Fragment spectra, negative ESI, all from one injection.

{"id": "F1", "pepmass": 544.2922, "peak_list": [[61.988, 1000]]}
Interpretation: Best ion formula, uncertain: C30H42NO8-. Confidence 0.51. Collision energy 27.5.

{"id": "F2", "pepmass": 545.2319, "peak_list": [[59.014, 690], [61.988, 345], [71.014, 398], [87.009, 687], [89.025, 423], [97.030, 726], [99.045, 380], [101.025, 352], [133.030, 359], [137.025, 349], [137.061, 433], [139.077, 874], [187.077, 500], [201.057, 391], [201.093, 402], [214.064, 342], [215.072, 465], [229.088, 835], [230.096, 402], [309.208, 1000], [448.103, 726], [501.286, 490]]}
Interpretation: Best ion formula, uncertain: C30H38ClO7-. Confidence 0.53. Collision energy 27.5.
Assigned peaks: 59.014: C2H3O2-; 71.014: C3H3O2-; 87.009: C3H3O3-; 89.025: C3H5O3-; 97.030: C5H5O2-; 99.045: C5H7O2-; 101.025: C4H5O3-; 133.030: C8H5O2-; 137.025: C7H5O3-; 137.061: C8H9O2-; 139.077: C8H11O2-; 187.077: C12H11O2-; 201.057: C12H9O3-; 201.093: C13H13O2-; 214.064: C13H10O3-•; 215.072: C13H11O3-; 229.088: C14H13O3-; 230.096: C14H14O3-•; 309.208: C18H29O4-

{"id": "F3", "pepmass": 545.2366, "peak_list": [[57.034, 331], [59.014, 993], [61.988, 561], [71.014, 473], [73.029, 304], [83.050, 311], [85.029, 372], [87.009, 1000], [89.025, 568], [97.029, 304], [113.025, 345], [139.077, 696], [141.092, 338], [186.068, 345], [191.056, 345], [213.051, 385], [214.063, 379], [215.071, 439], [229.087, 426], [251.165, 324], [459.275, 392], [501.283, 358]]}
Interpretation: Low-mass fragments fit 141.092 C8H13O2-, 113.025 C5H5O3-, 97.029 C5H5O2-, 89.025 C3H5O3-, 87.009 C3H3O3-, 85.029 C4H5O2-, 83.050 C5H7O-, 73.029 C3H5O2-, 71.014 C3H3O2-, 59.014 C2H3O2-, 57.034 C3H5O-. Often a marker: 113.025 (hexuronic acid or hexose fragment), 89.025 (lactate); isomers are possible. Collision energy 27.5.

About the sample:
Organism listed for the study: Schisandra chinensis
Acquired on: Q Exactive
Data set: Reference metabolome of Schisandra chinensis, several tissues, redundant spectra removed
